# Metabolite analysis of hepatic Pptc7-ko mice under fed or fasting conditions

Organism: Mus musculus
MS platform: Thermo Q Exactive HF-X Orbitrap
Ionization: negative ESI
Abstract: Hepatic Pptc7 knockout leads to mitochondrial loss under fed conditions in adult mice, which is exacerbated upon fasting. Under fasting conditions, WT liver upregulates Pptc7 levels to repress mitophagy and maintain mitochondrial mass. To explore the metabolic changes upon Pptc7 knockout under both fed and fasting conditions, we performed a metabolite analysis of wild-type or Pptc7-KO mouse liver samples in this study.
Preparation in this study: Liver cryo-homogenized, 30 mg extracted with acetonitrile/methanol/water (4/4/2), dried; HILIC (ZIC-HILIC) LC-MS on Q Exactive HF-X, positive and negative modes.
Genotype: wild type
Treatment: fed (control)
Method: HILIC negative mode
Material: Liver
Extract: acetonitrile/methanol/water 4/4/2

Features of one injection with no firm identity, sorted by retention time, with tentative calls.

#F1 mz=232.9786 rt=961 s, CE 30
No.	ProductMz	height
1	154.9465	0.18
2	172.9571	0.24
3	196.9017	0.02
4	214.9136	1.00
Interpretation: Likely inorganic or metal-containing ion. Confidence 0.80. The spectrum may be mixed.

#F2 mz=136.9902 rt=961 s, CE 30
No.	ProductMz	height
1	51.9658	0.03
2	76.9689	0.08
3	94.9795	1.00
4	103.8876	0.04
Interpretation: Ion formula probably C3H5O4S-. Confidence 0.52.
Peak formulas, by exact mass: m/z 76.9689 CHO2S- (loss of C2H4O2) | m/z 94.9795 CH3O3S- (loss of C2H2O)

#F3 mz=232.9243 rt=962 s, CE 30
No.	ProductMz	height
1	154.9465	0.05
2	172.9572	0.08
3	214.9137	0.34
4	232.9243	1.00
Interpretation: Likely inorganic or metal-containing ion. Confidence 0.80.

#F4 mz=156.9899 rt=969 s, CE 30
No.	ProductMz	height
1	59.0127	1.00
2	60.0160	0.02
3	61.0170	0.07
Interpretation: Mass differences fit H3PO4 to 59.0127. The spectrum may be mixed.

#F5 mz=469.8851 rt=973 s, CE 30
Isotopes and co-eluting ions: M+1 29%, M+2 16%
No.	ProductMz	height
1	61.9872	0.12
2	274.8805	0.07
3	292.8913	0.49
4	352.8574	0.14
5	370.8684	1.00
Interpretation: Likely inorganic or metal-containing ion. Confidence 0.80.

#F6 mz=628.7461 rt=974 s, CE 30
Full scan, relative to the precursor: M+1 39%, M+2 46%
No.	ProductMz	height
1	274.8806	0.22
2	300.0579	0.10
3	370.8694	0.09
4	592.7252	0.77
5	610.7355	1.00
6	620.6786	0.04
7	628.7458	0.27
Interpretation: Likely inorganic or metal-containing ion. Confidence 0.80.

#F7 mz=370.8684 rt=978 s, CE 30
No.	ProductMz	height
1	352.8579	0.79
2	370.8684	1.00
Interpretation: Likely inorganic or metal-containing ion. Confidence 0.80.

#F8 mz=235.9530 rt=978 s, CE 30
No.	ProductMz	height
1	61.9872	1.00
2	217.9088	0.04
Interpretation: Ranked ion formulas (unconfirmed): C7H4Cl2NO4- (71% of fragment height).
